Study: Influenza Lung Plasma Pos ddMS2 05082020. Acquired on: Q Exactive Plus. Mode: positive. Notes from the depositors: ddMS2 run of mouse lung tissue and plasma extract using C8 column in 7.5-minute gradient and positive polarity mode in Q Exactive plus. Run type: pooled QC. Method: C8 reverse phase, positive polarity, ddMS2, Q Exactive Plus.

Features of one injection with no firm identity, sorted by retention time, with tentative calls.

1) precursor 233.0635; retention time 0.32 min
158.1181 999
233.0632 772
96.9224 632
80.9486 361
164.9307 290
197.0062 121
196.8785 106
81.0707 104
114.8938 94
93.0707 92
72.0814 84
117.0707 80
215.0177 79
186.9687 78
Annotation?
Low-mass fragments fit 117.0707 C9H9+, 93.0707 C7H9+, 81.0707 C6H9+. Formula: undetermined. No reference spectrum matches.

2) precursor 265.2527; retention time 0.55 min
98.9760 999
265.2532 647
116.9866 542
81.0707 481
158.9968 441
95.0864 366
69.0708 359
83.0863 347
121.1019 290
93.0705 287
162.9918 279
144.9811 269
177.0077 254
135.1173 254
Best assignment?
Composition C18H33O+; not identified further.
Peaks: m/z 69.0708 C5H9+ | m/z 81.0707 C6H9+ | m/z 83.0863 C6H11+ | m/z 93.0705 C7H9+ | m/z 95.0864 C7H11+ | m/z 121.1019 C9H13+ | m/z 135.1173 C10H15+ | m/z 265.2532 precursor

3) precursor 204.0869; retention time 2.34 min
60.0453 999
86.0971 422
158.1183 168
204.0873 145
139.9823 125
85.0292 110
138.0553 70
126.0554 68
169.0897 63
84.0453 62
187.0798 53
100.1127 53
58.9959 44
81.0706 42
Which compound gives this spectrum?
Ion formula probably C8H14NO5+.
Peaks: m/z 60.0453 C2H6NO+ | m/z 81.0706 C6H9+ | m/z 84.0453 C4H6NO+ | m/z 85.0292 C4H5O2+ | m/z 86.0971 C5H12N+ | m/z 126.0554 C6H8NO2+ | m/z 138.0553 C7H8NO2+ | m/z 204.0873 precursor

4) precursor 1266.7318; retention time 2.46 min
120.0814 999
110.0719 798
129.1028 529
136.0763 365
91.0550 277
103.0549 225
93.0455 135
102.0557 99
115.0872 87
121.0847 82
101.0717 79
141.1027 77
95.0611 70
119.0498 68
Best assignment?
Low-mass fragments fit 136.0763 C8H10NO+, 120.0814 C8H10N+, 115.0872 C5H11N2O+, 110.0719 C5H8N3+, 103.0549 C8H7+, 102.0557 C4H8NO2+, 101.0717 C4H9N2O+, 95.0611 C5H7N2+, 93.0455 C5H5N2+, 91.0550 C7H7+. Possible markers: 136.0763 (tyrosine immonium), 120.0814 (phenylalanine immonium), 110.0719 (histidine immonium). Formula: undetermined. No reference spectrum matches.

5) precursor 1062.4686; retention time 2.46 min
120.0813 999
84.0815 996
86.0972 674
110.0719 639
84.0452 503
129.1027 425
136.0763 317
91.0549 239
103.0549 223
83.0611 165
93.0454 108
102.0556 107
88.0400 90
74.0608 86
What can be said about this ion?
Low-mass fragments fit 120.0813 C8H10N+, 110.0719 C5H8N3+, 103.0549 C8H7+, 102.0556 C4H8NO2+, 93.0454 C5H5N2+, 91.0549 C7H7+, 88.0400 C3H6NO2+, 86.0972 C5H12N+, 84.0815 C5H10N+, 84.0452 C4H6NO+, 83.0611 C4H7N2+, 74.0608 C3H8NO+. Possible markers: 120.0813 (phenylalanine immonium), 110.0719 (histidine immonium), 91.0549 (benzyl or tropylium). Formula: undetermined. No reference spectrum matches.

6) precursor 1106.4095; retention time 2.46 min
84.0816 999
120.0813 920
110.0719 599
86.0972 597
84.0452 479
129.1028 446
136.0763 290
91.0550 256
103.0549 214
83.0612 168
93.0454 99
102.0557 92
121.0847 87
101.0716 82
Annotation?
Low-mass fragments fit 120.0813 C8H10N+, 110.0719 C5H8N3+, 103.0549 C8H7+, 102.0557 C4H8NO2+, 101.0716 C4H9N2O+, 93.0454 C5H5N2+, 91.0550 C7H7+, 86.0972 C5H12N+, 84.0816 C5H10N+, 84.0452 C4H6NO+, 83.0612 C4H7N2+. Possible markers: 120.0813 (phenylalanine immonium), 110.0719 (histidine immonium), 91.0550 (benzyl or tropylium). Formula: undetermined. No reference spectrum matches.

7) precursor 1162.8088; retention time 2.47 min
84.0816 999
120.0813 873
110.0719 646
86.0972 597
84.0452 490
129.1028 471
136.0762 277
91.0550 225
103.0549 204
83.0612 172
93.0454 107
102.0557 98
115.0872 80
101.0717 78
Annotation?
Low-mass fragments fit 120.0813 C8H10N+, 115.0872 C5H11N2O+, 110.0719 C5H8N3+, 103.0549 C8H7+, 102.0557 C4H8NO2+, 101.0717 C4H9N2O+, 93.0454 C5H5N2+, 91.0550 C7H7+, 86.0972 C5H12N+, 84.0816 C5H10N+, 84.0452 C4H6NO+, 83.0612 C4H7N2+. Possible markers: 120.0813 (phenylalanine immonium), 110.0719 (histidine immonium), 91.0550 (benzyl or tropylium). Formula: undetermined. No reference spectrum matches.

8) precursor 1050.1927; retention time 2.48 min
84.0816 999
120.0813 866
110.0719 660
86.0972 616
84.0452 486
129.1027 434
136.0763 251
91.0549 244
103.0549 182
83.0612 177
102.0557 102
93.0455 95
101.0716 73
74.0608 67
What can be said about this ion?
Low-mass fragments fit 120.0813 C8H10N+, 110.0719 C5H8N3+, 103.0549 C8H7+, 102.0557 C4H8NO2+, 101.0716 C4H9N2O+, 93.0455 C5H5N2+, 91.0549 C7H7+, 86.0972 C5H12N+, 84.0816 C5H10N+, 84.0452 C4H6NO+, 83.0612 C4H7N2+, 74.0608 C3H8NO+. Possible markers: 120.0813 (phenylalanine immonium), 110.0719 (histidine immonium), 91.0549 (benzyl or tropylium). Formula: undetermined. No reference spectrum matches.
